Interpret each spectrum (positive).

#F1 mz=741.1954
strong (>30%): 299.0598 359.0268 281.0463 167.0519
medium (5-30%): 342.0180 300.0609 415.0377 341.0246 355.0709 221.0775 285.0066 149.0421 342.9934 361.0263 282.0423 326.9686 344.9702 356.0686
Likely siloxane background ion. A better scan would help confirm this. Estimated probability 0.93. tR 9.1 min.

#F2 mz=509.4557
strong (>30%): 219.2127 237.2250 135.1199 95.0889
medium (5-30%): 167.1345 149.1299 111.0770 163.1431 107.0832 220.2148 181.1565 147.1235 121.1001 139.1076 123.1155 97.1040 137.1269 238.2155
Tentative composition C32H61O4+. Much of the strong signal is not assigned to this ion. tR 7.3 min.

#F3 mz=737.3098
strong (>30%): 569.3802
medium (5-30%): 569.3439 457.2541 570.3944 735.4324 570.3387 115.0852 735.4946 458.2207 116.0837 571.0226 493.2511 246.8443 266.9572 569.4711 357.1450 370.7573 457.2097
Formula: undetermined. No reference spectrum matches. tR 9.9 min.

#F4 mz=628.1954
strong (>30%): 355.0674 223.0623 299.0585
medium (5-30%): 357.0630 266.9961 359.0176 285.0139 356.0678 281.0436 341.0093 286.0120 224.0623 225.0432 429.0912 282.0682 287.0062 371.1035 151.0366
Likely siloxane background ion. A better scan would help confirm this. Estimated probability 0.93. tR 8.3 min.

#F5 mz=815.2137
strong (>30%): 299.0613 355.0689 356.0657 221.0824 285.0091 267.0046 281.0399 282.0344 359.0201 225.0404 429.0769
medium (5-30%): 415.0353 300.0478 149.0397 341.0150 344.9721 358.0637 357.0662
Likely siloxane background ion. A better scan would help confirm this. Estimated probability 0.93. tR 9.5 min.

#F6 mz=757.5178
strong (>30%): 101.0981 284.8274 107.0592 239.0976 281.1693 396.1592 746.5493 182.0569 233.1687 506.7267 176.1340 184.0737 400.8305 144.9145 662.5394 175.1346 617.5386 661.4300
Tentative composition C40H74N2O9P+. A better scan would help confirm this. tR 8.6 min.

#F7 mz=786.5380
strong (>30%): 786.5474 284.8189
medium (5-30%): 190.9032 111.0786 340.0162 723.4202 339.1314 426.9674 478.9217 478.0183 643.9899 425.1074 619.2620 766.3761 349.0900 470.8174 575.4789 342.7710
Tentative composition C44H78NNaO7P+. Another ion of the same compound would help confirm this. tR 8.8 min.

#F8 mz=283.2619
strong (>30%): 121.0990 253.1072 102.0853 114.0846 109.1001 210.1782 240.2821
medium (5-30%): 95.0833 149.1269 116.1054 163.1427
Tentative composition C18H35O2+. A better scan would help confirm this. Much of the strong signal is not assigned to this ion. tR 7.8 min.

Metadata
Organism: Vibrio mediterranei and Vibrio coralliilyticus
MS platform: maXis
Sample metadata: method: C18 reversed phase, ESI positive, maXis Q-TOF; treatment: coculture; setting: 20 °C; material: bacterial culture
Dataset: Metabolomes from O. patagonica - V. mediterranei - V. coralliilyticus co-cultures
